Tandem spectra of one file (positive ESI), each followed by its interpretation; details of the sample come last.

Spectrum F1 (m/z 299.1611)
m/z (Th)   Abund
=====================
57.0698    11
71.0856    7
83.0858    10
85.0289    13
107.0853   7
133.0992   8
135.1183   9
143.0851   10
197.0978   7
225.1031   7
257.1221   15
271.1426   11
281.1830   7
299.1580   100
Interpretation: Fragments with one fitting formula: 143.0851 C11H11+, 107.0853 C8H11+, 85.0289 C4H5O2+, 83.0858 C6H11+, 71.0856 C5H11+, 57.0698 C4H9+. No formula scored well. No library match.

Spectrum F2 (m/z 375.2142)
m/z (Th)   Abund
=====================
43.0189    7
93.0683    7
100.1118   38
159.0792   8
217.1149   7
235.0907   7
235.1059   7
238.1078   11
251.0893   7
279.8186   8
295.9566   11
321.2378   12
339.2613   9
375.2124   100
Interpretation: Fragments with one fitting formula: 100.1118 C6H14N+, 43.0189 C2H3O+. No formula scored well. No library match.

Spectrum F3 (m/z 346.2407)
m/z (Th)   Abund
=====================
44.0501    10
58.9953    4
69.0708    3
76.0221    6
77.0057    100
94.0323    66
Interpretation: Ion C18H36NO3S+, likely [M+H]+ of C18H35NO3S; structure open.
Peak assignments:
  44.0501 C2H6N+
  76.0221 C2H6NS+
  77.0057 C2H5OS+
  94.0323 C2H8NOS+

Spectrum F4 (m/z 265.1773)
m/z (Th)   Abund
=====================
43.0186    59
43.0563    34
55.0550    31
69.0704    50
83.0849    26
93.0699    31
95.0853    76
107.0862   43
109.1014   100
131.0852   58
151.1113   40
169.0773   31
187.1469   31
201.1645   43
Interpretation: Fragments with one fitting formula: 109.1014 C8H13+, 95.0853 C7H11+, 83.0849 C6H11+, 69.0704 C5H9+, 55.0550 C4H7+, 43.0186 C2H3O+. Ranked ion formulas (unconfirmed): C14H26NaO3+ 0.11. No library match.

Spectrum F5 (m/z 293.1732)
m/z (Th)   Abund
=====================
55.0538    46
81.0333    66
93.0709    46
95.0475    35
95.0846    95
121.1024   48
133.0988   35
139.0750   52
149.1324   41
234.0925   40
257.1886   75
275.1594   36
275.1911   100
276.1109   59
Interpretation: Fragments with one fitting formula: 149.1324 C11H17+, 93.0709 C7H9+, 55.0538 C4H7+. No formula scored well. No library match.

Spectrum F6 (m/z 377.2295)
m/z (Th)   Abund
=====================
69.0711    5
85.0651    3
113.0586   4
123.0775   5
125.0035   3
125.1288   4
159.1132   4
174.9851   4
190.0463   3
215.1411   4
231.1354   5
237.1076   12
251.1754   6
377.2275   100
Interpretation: No formula scored well. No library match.

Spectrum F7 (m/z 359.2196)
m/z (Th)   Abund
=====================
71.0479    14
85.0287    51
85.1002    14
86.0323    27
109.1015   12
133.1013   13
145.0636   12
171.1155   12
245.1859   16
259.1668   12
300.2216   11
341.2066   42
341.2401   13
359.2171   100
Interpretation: Ion C20H32NaO4+, likely [M+Na]+ of C20H32O4; structure open. Likely class: Prenol lipids.
Candidates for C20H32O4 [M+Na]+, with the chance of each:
  PGB1, CCCCCC(O)C=CC1=C(CCCCCCC(=O)O)C(=O)CC1: 0.26
  not listed: 0.74
Peak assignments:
  71.0479 C4H7O+
  85.0287 C4H5O2+
  85.1002 C6H13+
  109.1015 C8H13+
  133.1013 C10H13+
  145.0636 C10H9O+
  171.1155 C13H15+ loss of C7H17NaO4
  245.1859 C15H26NaO+ loss of C5H6O3
  341.2066 C20H30NaO3+ loss of H2O
  359.2171 C20H32NaO4+ (precursor)

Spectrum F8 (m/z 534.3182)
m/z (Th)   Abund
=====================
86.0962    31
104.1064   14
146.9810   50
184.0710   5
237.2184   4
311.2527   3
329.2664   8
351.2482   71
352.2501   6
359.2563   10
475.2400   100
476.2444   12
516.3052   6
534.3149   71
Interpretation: A weak lead: LPC 16:0;O, C24H50NO8P, [M+Na]+.
Peak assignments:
  86.0962 C5H12N+
  104.1064 C5H14NO+
  146.9810 C2H5NaO4P+
  329.2664 C19H37O4+
  351.2482 C19H36NaO4+ loss of C5H14NO4P
  475.2400 C21H41NaO8P+ loss of C3H9N
  516.3052 C24H48NNaO7P+ loss of H2O
  534.3149 C24H50NNaO8P+ (precursor)

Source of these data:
Sample origin: Homo sapiens
Mass spectrometer: 6545 Q-TOF LC/MS
Project: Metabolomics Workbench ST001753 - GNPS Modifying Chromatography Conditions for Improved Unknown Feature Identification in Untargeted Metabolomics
